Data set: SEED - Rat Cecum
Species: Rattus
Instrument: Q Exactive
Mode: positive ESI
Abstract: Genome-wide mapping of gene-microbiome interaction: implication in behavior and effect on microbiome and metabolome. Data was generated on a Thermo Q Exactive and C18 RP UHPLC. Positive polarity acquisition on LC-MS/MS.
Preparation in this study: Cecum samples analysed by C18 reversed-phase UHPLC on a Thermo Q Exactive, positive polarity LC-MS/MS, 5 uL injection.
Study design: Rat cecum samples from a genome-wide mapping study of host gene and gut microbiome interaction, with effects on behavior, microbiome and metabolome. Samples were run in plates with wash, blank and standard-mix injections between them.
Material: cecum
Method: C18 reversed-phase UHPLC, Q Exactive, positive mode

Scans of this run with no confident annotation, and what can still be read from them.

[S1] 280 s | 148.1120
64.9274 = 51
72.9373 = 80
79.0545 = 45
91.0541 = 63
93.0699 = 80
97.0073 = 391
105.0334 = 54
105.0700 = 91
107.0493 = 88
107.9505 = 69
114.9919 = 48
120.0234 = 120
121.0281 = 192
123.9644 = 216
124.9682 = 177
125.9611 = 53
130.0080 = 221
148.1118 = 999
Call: Best ion formula, uncertain: C10H14N+. This ion alone may not settle the call.

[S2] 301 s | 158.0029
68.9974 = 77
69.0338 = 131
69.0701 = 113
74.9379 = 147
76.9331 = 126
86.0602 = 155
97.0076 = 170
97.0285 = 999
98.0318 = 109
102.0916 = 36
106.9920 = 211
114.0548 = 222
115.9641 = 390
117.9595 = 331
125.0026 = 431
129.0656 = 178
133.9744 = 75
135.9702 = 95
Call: Low-mass fragments fit 97.0285 C5H5O2+.

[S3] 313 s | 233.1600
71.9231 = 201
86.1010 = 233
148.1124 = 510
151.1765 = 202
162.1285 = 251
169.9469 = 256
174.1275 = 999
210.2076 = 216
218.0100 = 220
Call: Unknown.
